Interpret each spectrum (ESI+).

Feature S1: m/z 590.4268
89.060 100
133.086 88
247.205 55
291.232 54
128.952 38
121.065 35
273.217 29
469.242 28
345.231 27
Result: Tentatively CCCCCCCCCc1ccc(OCCOCCOCCOCCOCCOCCOCCOCCO)cc1 (C31H56O9, [M+NH4]+). RT 426 s.
Structure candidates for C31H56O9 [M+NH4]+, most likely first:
  0.60 CCCCCCCCCc1ccc(OCCOCCOCCOCCOCCOCCOCCOCCO)cc1
  0.40 none of these
Annotated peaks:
  m/z 291.232 C19H31O2+
  m/z 247.205 C17H27O+
  m/z 121.065 C8H9O+

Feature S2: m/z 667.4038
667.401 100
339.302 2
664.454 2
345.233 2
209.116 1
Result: Composition C34H60NaO11+; not identified further. Another ion of the same compound would help confirm this. RT 427 s.

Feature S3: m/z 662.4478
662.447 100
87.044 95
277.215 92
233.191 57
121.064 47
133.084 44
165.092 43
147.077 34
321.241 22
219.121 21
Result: C34H64NO11+; most likely C34H60O11 as [M+NH4]+. No structure assigned. A better scan would help confirm this. RT 428 s.
Structure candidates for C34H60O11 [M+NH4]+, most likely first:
  0.44 CCCCCCCCc1ccc(OCCOCCOCCOCCOCCOCCOCCOCCOCCOC(C)=O)cc1
  0.05 CC(=O)OCCOCCOCCOCCOCCOCCOCCOCCOCCOc1ccc(C(C)(C)CC(C)(C)C)cc1 (in silico)
  0.51 none of these
Annotated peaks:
  m/z 662.447 C34H64NO11+ precursor
  m/z 321.241 C20H33O3+
  m/z 277.215 C18H29O2+
  m/z 165.092 C10H13O2+
  m/z 121.064 C8H9O+
  m/z 87.044 C4H7O2+

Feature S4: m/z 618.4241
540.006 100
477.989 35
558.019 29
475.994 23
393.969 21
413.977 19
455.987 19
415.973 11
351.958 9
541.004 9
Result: Best ion formula, uncertain: C32H60NO10+. A better scan would help confirm this. Much of the strong signal is not assigned to this ion. RT 430 s.

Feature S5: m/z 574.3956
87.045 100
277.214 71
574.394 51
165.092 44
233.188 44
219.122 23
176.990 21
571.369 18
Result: Best ion formula, uncertain: C30H56NO9+. RT 431 s.

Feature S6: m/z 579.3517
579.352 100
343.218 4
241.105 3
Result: Best ion formula, uncertain: C30H52NaO9+. Another ion of the same compound would help confirm this. RT 432 s.

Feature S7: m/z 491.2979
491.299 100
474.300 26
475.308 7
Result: Best ion formula, uncertain: C26H44NaO7+. A better scan would help confirm this. RT 435 s.

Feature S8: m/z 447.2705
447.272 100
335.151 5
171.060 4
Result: Composition C24H40NaO6+; not identified further. A better scan would help confirm this. RT 437 s.

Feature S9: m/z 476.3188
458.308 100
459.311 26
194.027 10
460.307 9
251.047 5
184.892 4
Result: Best ion formula, uncertain: C28H46NO3S+. RT 518 s.
Annotated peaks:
  m/z 458.308 C28H44NO2S+ loss of H2O
  m/z 194.027 C9H8NO2S+

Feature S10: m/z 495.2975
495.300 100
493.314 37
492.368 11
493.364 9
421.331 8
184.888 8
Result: Best ion formula, uncertain: C33H39N2O2+. A better scan would help confirm this. RT 542 s.

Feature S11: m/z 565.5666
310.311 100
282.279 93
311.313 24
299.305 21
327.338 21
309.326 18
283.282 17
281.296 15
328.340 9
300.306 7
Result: [M+H]+ of C36H72N2O2; probably N-[2-(hexadecanoylamino)ethyl]octadecanamide, CCCCCCCCCCCCCCCCCC(=O)NCCNC(=O)CCCCCCCCCCCCCCC or a near isomer. Likely class: Fatty Acyls. RT 561 s.
Structure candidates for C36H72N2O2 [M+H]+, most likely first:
  0.73 N-[2-(hexadecanoylamino)ethyl]octadecanamide, CCCCCCCCCCCCCCCCCC(=O)NCCNC(=O)CCCCCCCCCCCCCCC
  0.27 none of these
Annotated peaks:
  m/z 310.311 C20H40NO+
  m/z 309.326 C20H41N2+
  m/z 299.305 C18H39N2O+
  m/z 282.279 C18H36NO+
  m/z 281.296 C18H37N2+

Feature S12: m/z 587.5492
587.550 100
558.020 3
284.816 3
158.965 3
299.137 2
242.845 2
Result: Composition C36H72N2NaO2+; not identified further. Another ion of the same compound would help confirm this. RT 561 s.

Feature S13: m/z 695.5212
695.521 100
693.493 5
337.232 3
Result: Best ion formula, uncertain: C42H72NaO6+. A better scan would help confirm this. RT 562 s.

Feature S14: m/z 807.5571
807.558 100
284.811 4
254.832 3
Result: Composition C44H80NaO11+; not identified further. Another ion of the same compound would help confirm this. RT 566 s.

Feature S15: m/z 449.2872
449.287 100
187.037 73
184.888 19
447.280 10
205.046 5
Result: C24H42NaO6+; most likely C24H42O6 as [M+Na]+. No structure assigned. Another ion of the same compound would help confirm this. RT 568 s.

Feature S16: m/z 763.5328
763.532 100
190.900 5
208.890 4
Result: Composition C42H76NaO10+; not identified further. Another ion of the same compound would help confirm this. RT 570 s.

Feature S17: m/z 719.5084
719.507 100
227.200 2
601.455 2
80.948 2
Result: [M+Na]+ of C40H72O9; a weak lead is CCCCCCCCCCCC(=O)OCCOCCOCCOCCOCCOCCOCCOc1ccc(CCCCCCCC)cc1 or something close to it. Likely class: Benzene and substituted derivatives. Another ion of the same compound would help confirm this. RT 571 s.
Annotated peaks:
  m/z 719.507 C40H72NaO9+ precursor
  m/z 227.200 C14H27O2+

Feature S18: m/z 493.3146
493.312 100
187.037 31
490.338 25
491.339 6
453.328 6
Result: Best ion formula, uncertain: C26H46NaO7+. Another ion of the same compound would help confirm this. RT 575 s.

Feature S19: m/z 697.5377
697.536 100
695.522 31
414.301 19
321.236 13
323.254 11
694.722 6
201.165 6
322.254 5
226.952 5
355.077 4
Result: Best ion formula, uncertain: C42H74NaO6+. A better scan would help confirm this. RT 576 s.

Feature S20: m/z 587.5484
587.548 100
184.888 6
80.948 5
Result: Composition C36H72N2NaO2+; not identified further. Another ion of the same compound would help confirm this. RT 594 s.

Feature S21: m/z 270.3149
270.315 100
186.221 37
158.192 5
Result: Composition C18H40N+; not identified further. A better scan would help confirm this. RT 612 s.
Annotated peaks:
  m/z 270.315 C18H40N+ precursor
  m/z 186.221 C12H28N+ loss of C6H12

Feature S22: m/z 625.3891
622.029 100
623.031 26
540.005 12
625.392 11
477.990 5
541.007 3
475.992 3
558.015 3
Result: Best ion formula, uncertain: C32H58NaO10+. Another ion of the same compound would help confirm this. Much of the strong signal is not assigned to this ion. RT 617 s.

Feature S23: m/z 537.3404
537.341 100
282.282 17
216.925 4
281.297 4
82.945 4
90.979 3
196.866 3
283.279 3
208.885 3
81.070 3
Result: Best ion formula, uncertain: C28H50NaO8+. Another ion of the same compound would help confirm this. RT 622 s.

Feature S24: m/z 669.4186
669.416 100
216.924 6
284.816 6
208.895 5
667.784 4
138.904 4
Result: Best ion formula, uncertain: C34H62NaO11+. Another ion of the same compound would help confirm this. RT 630 s.

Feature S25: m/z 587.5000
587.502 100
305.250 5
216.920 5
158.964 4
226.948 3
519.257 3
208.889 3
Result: Likely inorganic or metal-containing ion. A better scan would help confirm this. RT 637 s.

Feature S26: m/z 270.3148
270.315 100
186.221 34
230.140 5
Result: Composition C18H40N+; not identified further. Likely class: Organonitrogen compounds. A better scan would help confirm this. RT 644 s.
Annotated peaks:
  m/z 270.315 C18H40N+ precursor
  m/z 186.221 C12H28N+ loss of C6H12

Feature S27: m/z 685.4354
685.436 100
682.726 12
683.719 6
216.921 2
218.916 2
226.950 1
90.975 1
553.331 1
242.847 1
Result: Composition C42H63NaO4P+; not identified further. Another ion of the same compound would help confirm this. RT 651 s.

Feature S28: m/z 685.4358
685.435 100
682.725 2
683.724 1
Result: Composition C42H63NaO4P+; not identified further. Another ion of the same compound would help confirm this. RT 652 s.

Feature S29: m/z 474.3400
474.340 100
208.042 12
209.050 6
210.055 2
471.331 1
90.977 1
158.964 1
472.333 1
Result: Ranked ion formulas (unconfirmed): C29H48NO2S+, score 0.58. If right, neutral C29H47NO2S, [M+H]+. RT 655 s.

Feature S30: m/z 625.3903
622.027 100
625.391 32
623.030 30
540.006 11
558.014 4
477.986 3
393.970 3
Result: Best ion formula, uncertain: C32H58NaO10+. Another ion of the same compound would help confirm this. Much of the strong signal is not assigned to this ion. RT 668 s.

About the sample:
Source: Homo sapiens
Acquired on: maXis
Preparation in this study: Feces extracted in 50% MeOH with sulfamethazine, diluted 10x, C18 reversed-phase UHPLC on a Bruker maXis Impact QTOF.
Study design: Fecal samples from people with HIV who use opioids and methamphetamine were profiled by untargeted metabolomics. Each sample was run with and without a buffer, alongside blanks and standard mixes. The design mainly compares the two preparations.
Sample: extract: 50% methanol; method: C18 RP-UHPLC, Bruker maXis Impact; material: feces; treatment: with buffer; clinical group: HIV infection with opioid and methamphetamine addiction
Dataset: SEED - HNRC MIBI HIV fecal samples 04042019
Tags: CMI, SEED, HIV, fecal, Human
